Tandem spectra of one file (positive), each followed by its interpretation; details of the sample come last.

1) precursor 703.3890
**minor, <10%** 127.0587 144.0659 [C6H10NO3+] 205.0906
**intermediate, 10-50%** 84.0447 [C4H6NO+] 138.0552 [C7H8NO2+] 168.0660 [C8H10NO3+] 186.0765 [C8H12NO4+]
**dominant, >50%** 126.0552 [C6H8NO2+] 204.0870 [C8H14NO5+]
Call: [M+H]+ of C34H58N2O11S; a weak lead is CC(=O)NC1C(OC2CCC3(C)C(C2)CC(O)C2C3CCC3(C)C(C(C)CCC(=O)NCCS(=O)(=O)O)CCC23)OC(CO)C(O)C1O or something close to it. Class: Steroids and steroid derivatives. Confidence 0.52. Observed at 167 s.
Candidates for C34H58N2O11S [M+H]+, with the chance of each: 0.36 CC(=O)NC1C(OC2CCC3(C)C(C2)CC(O)C2C3CCC3(C)C(C(C)CCC(=O)NCCS(=O)(=O)O)CCC23)OC(CO)C(O)C1O | 0.10 CC(=O)NC1C(OC2CCC3(C)C(CCC4C3CC(O)C3(C)C(C(C)CCC(=O)NCCS(=O)(=O)O)CCC43)C2)OC(CO)C(O)C1O | 0.05 CC(=O)NC1C(OC2CC3CC(O)CCC3(C)C3CCC4(C)C(C(C)CCC(=O)NCCS(=O)(=O)O)CCC4C23)OC(CO)C(O)C1O (in silico) | 0.49 not listed

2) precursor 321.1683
**minor, <10%** 71.0496 [C4H7O+] 93.0701 [C7H9+] 95.0857 [C7H11+] 97.0650 [C6H9O+] 107.0858 [C8H11+] 109.0649 [C7H9O+] 109.1012 [C8H13+] 119.0860 [C9H11+] 121.1017 [C9H13+] 125.0965 [C8H13O+ (loss of C10H12O4)] 135.0813 [C9H11O+ (loss of C9H14O4)] 145.1010 [C11H13+ (loss of C7H12O5)] 149.0962 [C10H13O+ (loss of C8H12O4)] 303.1588 [C18H23O4+ (loss of H2O)]
**intermediate, 10-50%** 81.0702 [C6H9+] 99.0442 [C5H7O2+] 123.0806 [C8H11O+ (loss of C10H14O4)]
**dominant, >50%** 321.1678 [C18H25O5+ (precursor)]
Call: Ion formula probably C18H25O5+. This scan alone may not settle the call. Confidence 0.79. Observed at 167 s.

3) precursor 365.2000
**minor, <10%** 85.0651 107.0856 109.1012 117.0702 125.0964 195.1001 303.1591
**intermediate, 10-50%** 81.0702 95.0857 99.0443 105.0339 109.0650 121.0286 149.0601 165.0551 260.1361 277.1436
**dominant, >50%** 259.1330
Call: By mass alone: 117.0702 C9H9+, 109.1012 C8H13+, 107.0856 C8H11+, 95.0857 C7H11+, 81.0702 C6H9+. No confident formula. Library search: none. Observed at 168 s.

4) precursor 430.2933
**intermediate, 10-50%** 93.0701 [C7H9+] 105.0701 [C8H9+] 119.0857 [C9H11+] 121.1014 [C9H13+] 133.1013 [C10H13+] 145.1014 [C11H13+] 147.1170 [C11H15+] 159.1169 [C12H15+]
**dominant, >50%** 76.0397 [C2H6NO2+] 81.0702 [C6H9+] 95.0857 [C7H11+] 99.0442 [C5H7O2+] 107.0858 [C8H11+] 125.0963 [C8H13O+] 309.2573 [C23H33+ (loss of C3H7NO4)] 337.2536 [C24H33O+ (loss of C2H7NO3)] 355.2638 [C24H35O2+ (loss of C2H5NO2)] 430.2965 [C26H40NO4+ (precursor)]
Call: Ion formula probably C26H40NO4+. Confidence 0.53. Observed at 168 s.

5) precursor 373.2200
**intermediate, 10-50%** 55.0548 [C4H7+] 93.0701 [C7H9+] 99.0442 [C5H7O2+] 107.0857 [C8H11+] 143.1069 [C8H15O2+] 157.0864 [C8H13O3+] 169.1225 [C10H17O2+] 175.0970 [C8H15O4+ (loss of C11H18O3)] 189.1125 [C9H17O4+ (loss of C10H16O3)] 211.1695 [C13H23O2+ (loss of C6H10O5)] 245.1376 [C12H21O5+ (loss of C7H12O2)] 293.2105 [C18H29O3+ (loss of CH4O4)] 311.2213 [C18H31O4+ (loss of CH2O3)] 373.2233 [C19H33O7+ (precursor)]
**dominant, >50%** 83.0858 [C6H11+] 97.1014 [C7H13+] 111.0806 [C7H11O+] 125.0963 [C8H13O+]
Call: C19H33O7+; most likely C19H32O7 as [M+H]+. No structure assigned. Confidence 0.71. Observed at 168 s.

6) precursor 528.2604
**intermediate, 10-50%** 76.0397 [C2H6NO2+] 81.0702 [C6H9+] 93.0701 [C7H9+] 95.0857 [C7H11+] 107.0857 [C8H11+] 145.1014 [C11H13+] 147.1170 [C11H15+] 159.1172 [C12H15+] 161.1328 [C12H17+] 215.1800 [C16H23+] 310.2606 319.2424 [C24H31+] 337.2530 [C24H33O+ (loss of C2H9NO7S)] 356.2675 431.2983
**dominant, >50%** 309.2571 [C23H33+] 355.2639 [C24H35O2+ (loss of C2H7NO6S)] 430.2956 [C26H40NO4+ (loss of H2O4S)]
Call: C26H42NO8S+; most likely C26H41NO8S as [M+H]+. No structure assigned. Class: Steroids and steroid derivatives. Confidence 0.82. Observed at 169 s.
Candidates for C26H41NO8S [M+H]+, with the chance of each: 0.12 CC(CCC(=O)NCC(=O)O)C1CCC2C3CCC4CC(OS(=O)(=O)O)CCC4(C)C3CC(=O)C12C (in silico) | 0.88 not listed

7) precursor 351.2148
**minor, <10%** 67.0547 [C5H7+] 71.0859 [C5H11+] 97.0649 [C6H9O+] 105.0700 [C8H9+] 109.1014 [C8H13+] 111.0806 [C7H11O+] 119.0858 [C9H11+] 121.1014 [C9H13+] 133.1013 [C10H13+] 147.1171 [C11H15+] 161.1327 [C12H17+ (loss of C8H14O5)]
**intermediate, 10-50%** 81.0702 [C6H9+] 93.0700 [C7H9+] 95.0856 [C7H11+] 99.0806 [C6H11O+] 107.0857 [C8H11+] 277.2162 [C18H29O2+ (loss of C2H2O3)]
**dominant, >50%** 351.2151 [C20H31O5+ (precursor)]
Call: The ion is C20H31O5+. This scan alone may not settle the call. Confidence 0.96. Observed at 169 s.

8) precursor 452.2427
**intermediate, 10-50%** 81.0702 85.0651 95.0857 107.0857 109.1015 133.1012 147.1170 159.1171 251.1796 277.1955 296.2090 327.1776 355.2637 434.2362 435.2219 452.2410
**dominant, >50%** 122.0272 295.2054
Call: By mass alone: 159.1171 C12H15+, 147.1170 C11H15+, 133.1012 C10H13+, 109.1015 C8H13+, 107.0857 C8H11+, 95.0857 C7H11+, 81.0702 C6H9+. No confident formula. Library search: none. Observed at 169 s.

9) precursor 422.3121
**intermediate, 10-50%** 67.0547 [C5H7+] 81.0701 [C6H9+] 93.0700 [C7H9+] 95.0857 [C7H11+] 99.0805 [C6H11O+] 107.0857 [C8H11+] 109.1013 [C8H13+] 149.1327 [C11H17+] 159.1171 [C12H15+] 173.1176 [C9H17O3+] 177.1276 [C12H17O+] 195.1382 [C12H19O2+] 227.1280 [C12H19O4+ (loss of C9H25NO3)] 270.1782 277.2161 [C18H29O2+ (loss of C3H15NO5)] 351.2535 [C21H35O4+ (loss of H9NO3)]
**dominant, >50%** 229.1438 [C12H21O4+ (loss of C9H23NO3)] 269.1747
Call: The ion is C21H44NO7+. Class: Fatty Acyls. Confidence 0.97. Observed at 170 s.

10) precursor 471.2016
**minor, <10%** 105.0702 [C8H9+] 131.0857 [C10H11+] 147.0444 [C9H7O2+] 147.0806 [C10H11O+] 163.0756 [C10H11O2+] 185.0964 [C13H13O+] 229.0865 [C14H13O3+] 235.0757 [C16H11O2+] 255.1013 [C16H15O3+] 267.1013 [C17H15O3+] 277.1222 [C19H17O2+ (loss of C7H14O6)]
**intermediate, 10-50%** 107.0493 [C7H7O+] 133.0649 [C9H9O+] 137.0599 [C8H9O2+] 161.0600 [C10H9O2+] 162.0679 [C10H10O2+•] 310.1516
**dominant, >50%** 309.1482 [C20H21O3+ (loss of C6H10O5)]
Call: Ion formula probably C26H31O8+. Confidence 0.75. Observed at 170 s.

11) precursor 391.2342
**intermediate, 10-50%** 55.0549 [C4H7+] 57.0705 [C4H9+] 71.0859 [C5H11+] 83.0858 [C6H11+] 97.1014 [C7H13+] 107.0857 [C8H11+] 111.0807 [C7H11O+] 125.0964 [C8H13O+] 129.0912 [C7H13O2+] 167.0343 [C8H7O4+] 175.0970 [C8H15O4+] 189.1124 [C9H17O4+] 213.1122 [C11H17O4+ (loss of C8H18O4)] 227.1283 [C12H19O4+ (loss of C7H16O4)] 245.1384 [C12H21O5+ (loss of C7H14O3)] 355.2126 [C19H31O6+ (loss of 2 H2O)] 373.2230 [C19H33O7+ (loss of H2O)]
**dominant, >50%** 149.0237 [C8H5O3+]
Call: Ion formula probably C19H35O8+. Observed at 171 s.

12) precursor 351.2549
**intermediate, 10-50%** 99.0443 [C5H7O2+] 99.0806 [C6H11O+] 119.0856 [C9H11+] 133.1013 [C10H13+] 149.0963 [C10H13O+] 157.1015 [C12H13+ (loss of C9H22O4)] 333.2062 351.2535 [C21H35O4+ (precursor)]
**dominant, >50%** 81.0702 [C6H9+] 93.0701 [C7H9+] 95.0857 [C7H11+] 107.0857 [C8H11+] 109.1014 [C8H13+] 121.1014 [C9H13+] 147.1171 [C11H15+] 183.1019 [C10H15O3+ (loss of C11H20O)] 209.1175 [C12H17O3+ (loss of C9H18O)] 293.1747 [C17H25O4+ (loss of C4H10)]
Call: Ion formula probably C21H35O4+. Confidence 0.78. Observed at 171 s.

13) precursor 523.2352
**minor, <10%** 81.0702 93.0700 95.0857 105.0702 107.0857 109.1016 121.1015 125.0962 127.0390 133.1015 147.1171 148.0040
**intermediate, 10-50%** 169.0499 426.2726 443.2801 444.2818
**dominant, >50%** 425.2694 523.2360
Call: Mass differences fit SO3 to 443.2801. By mass alone: 147.1171 C11H15+, 133.1015 C10H13+, 121.1015 C9H13+, 109.1016 C8H13+, 107.0857 C8H11+, 105.0702 C8H9+, 95.0857 C7H11+, 93.0700 C7H9+, 81.0702 C6H9+. No confident formula. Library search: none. Observed at 171 s.

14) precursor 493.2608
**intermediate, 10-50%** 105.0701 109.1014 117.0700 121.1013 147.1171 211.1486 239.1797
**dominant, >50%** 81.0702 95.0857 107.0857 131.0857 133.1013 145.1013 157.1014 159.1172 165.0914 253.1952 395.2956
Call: By mass alone: 159.1172 C12H15+, 157.1014 C12H13+, 147.1171 C11H15+, 145.1013 C11H13+, 133.1013 C10H13+, 131.0857 C10H11+, 121.1013 C9H13+, 117.0700 C9H9+, 109.1014 C8H13+, 107.0857 C8H11+, 105.0701 C8H9+, 95.0857 C7H11+, 81.0702 C6H9+. Ranked ion formulas (unconfirmed): C27H41O6S+, score 0.23. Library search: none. Observed at 171 s.

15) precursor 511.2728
**intermediate, 10-50%** 81.0701 [C6H9+] 95.0857 [C7H11+] 107.0856 [C8H11+] 109.1013 [C8H13+] 121.1013 [C9H13+] 131.0857 [C10H11+] 145.1014 [C11H13+] 147.1169 [C11H15+] 159.1170 [C12H15+] 197.1327 [C15H17+] 211.1484 [C16H19+] 239.1797 [C18H23+] 396.2984
**dominant, >50%** 133.1013 [C10H13+] 157.1015 [C12H13+] 253.1951 [C19H25+] 351.1628 [C19H27O4S+ (loss of C8H16O3)] 395.2950
Call: C27H43O7S+; most likely C27H42O7S as [M+H]+. No structure assigned. Class: Steroids and steroid derivatives. Confidence 0.75. Observed at 172 s.

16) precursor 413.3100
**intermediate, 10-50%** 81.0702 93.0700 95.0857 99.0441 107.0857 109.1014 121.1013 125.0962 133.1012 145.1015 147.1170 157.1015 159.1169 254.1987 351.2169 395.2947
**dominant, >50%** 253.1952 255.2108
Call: By mass alone: 159.1169 C12H15+, 157.1015 C12H13+, 147.1170 C11H15+, 145.1015 C11H13+, 133.1012 C10H13+, 121.1013 C9H13+, 109.1014 C8H13+, 107.0857 C8H11+, 95.0857 C7H11+, 93.0700 C7H9+, 81.0702 C6H9+. No confident formula. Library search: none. Observed at 172 s.

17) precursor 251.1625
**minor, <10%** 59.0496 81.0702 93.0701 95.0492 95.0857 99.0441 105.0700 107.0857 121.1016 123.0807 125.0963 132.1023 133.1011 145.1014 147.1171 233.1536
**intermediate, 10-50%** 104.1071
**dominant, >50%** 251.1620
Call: By mass alone: 145.1014 C11H13+, 133.1011 C10H13+, 107.0857 C8H11+, 105.0700 C8H9+, 104.1071 C5H14NO+, 95.0857 C7H11+, 93.0701 C7H9+, 81.0702 C6H9+, 59.0496 C3H7O+. No confident formula. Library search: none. Observed at 172 s.

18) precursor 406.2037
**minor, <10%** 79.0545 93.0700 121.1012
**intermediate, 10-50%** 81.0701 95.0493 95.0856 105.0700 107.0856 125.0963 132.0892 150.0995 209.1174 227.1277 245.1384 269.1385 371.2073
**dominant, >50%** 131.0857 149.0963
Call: By mass alone: 131.0857 C10H11+, 121.1012 C9H13+, 107.0856 C8H11+, 105.0700 C8H9+, 95.0856 C7H11+, 93.0700 C7H9+, 81.0701 C6H9+, 79.0545 C6H7+. No confident formula. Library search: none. Observed at 172 s.

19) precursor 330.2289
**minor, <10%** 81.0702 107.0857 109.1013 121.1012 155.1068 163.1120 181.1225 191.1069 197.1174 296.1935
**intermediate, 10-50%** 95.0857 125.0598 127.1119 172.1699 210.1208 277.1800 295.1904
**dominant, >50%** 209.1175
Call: C17H32NO5+; most likely C17H28O5 as [M+NH4]+. No structure assigned. Much of the strong signal is not assigned to this ion. Observed at 173 s.

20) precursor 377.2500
**intermediate, 10-50%** 55.0549 [C4H7+] 81.0702 [C6H9+] 83.0858 [C6H11+] 85.0651 [C5H9O+] 93.0700 [C7H9+] 95.0857 [C7H11+] 99.0442 [C5H7O2+] 109.0649 [C7H9O+] 109.1014 [C8H13+] 121.1014 [C9H13+] 123.0805 [C8H11O+] 143.1070 [C8H15O2+] 153.0915 [C9H13O2+]
**dominant, >50%** 97.1013 [C7H13+] 107.0857 [C8H11+] 125.0963 [C8H13O+] 217.1437 [C11H21O4+ (loss of C8H16O3)] 359.2449 [C19H35O6+ (loss of H2O)]
Call: Ion formula probably C19H37O7+. Observed at 173 s.

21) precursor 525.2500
**minor, <10%** 95.0857 [C7H11+] 109.1012 [C8H13+] 121.1014 [C9H13+] 131.0855 [C10H11+] 135.1170 [C10H15+] 161.1327 [C12H17+] 173.1326 [C13H17+]
**intermediate, 10-50%** 81.0701 [C6H9+] 107.0856 [C8H11+] 133.1013 [C10H13+] 145.1014 [C11H13+] 147.1170 [C11H15+] 159.1171 [C12H15+] 256.2143 297.2210 [C21H29O+] 315.2320 [C21H31O2+] 333.2423 [C21H33O3+ (loss of C6H8O5S)]
**dominant, >50%** 255.2109 [C19H27+]
Call: Ion formula probably C27H41O8S+. Confidence 0.54. Observed at 173 s.

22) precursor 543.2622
**minor, <10%** 173.1324 [C13H17+]
**intermediate, 10-50%** 81.0702 [C6H9+] 89.0599 [C4H9O2+] 93.0701 [C7H9+] 95.0856 [C7H11+] 107.0856 [C8H11+] 109.0650 [C7H9O+] 109.1014 [C8H13+] 121.1014 [C9H13+] 127.0754 [C7H11O2+] 131.0855 [C10H11+] 133.1013 [C10H13+] 135.1169 [C10H15+] 145.1014 [C11H13+] 147.1171 [C11H15+] 159.1171 [C12H15+] 256.2142
**dominant, >50%** 255.2110 [C19H27+]
Call: Ion formula probably C27H43O9S+. Confidence 0.50. Observed at 174 s.

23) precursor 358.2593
**intermediate, 10-50%** 59.0497 [C3H7O+] 67.0547 [C5H7+] 71.0495 [C4H7O+] 85.0287 [C4H5O2+] 93.0701 [C7H9+] 99.0443 [C5H7O2+] 107.0857 [C8H11+] 109.0651 [C7H9O+] 109.1014 [C8H13+] 123.0806 [C8H11O+] 125.0963 [C8H13O+] 155.1432 [C10H19O+] 305.1748 323.1860
**dominant, >50%** 81.0701 [C6H9+] 95.0856 [C7H11+] 137.1326 [C10H17+] 358.2598 [C19H36NO5+ (precursor)]
Call: C19H36NO5+; most likely C19H35NO5 as [M+H]+. No structure assigned. Confidence 0.72. Observed at 174 s.
Candidates for C19H35NO5 [M+H]+, with the chance of each: 0.08 CCCCCCC=CCC(O)CC(=O)OC(CCC(=O)[O-])[N+](C)(C)C (in silico) | 0.92 not listed

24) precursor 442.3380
**minor, <10%** 57.0341 [C3H5O+] 115.0755 197.0785 211.0945 233.1748 267.1203
**intermediate, 10-50%** 117.0911 [C6H13O2+] 175.1331 [C9H19O3+]
**dominant, >50%** 59.0497 [C3H7O+]
Call: [M+NH4]+ of C21H44O8, probably PPG (7), CC(O)COC(C)COC(C)COC(C)COC(C)COC(C)COC(C)CO. Class: Organooxygen compounds. Confidence 0.70. Observed at 174 s.
Candidates for C21H44O8 [M+NH4]+, with the chance of each: 0.70 PPG (7), CC(O)COC(C)COC(C)COC(C)COC(C)COC(C)COC(C)CO | 0.05 CC(O)COCC(C)OCC(C)OCC(C)OCC(C)OCC(C)OCC(C)O | 0.25 not listed

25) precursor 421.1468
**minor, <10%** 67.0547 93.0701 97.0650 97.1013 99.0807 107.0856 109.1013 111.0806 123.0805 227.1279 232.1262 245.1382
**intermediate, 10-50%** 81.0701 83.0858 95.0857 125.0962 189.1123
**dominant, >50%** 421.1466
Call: By mass alone: 109.1013 C8H13+, 107.0856 C8H11+, 97.1013 C7H13+, 95.0857 C7H11+, 93.0701 C7H9+, 83.0858 C6H11+, 81.0701 C6H9+, 67.0547 C5H7+. Ranked ion formulas (unconfirmed): C21H25O9+, score 0.14; C19H26NaO9+, score 0.10. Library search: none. Observed at 175 s.

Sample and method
Source: Homo sapiens
Acquired on: Q Exactive
Run details: extract: ethanol-water (9:1); method: C18 reverse phase, positive ESI, Q Exactive; material: feces; time: day 2
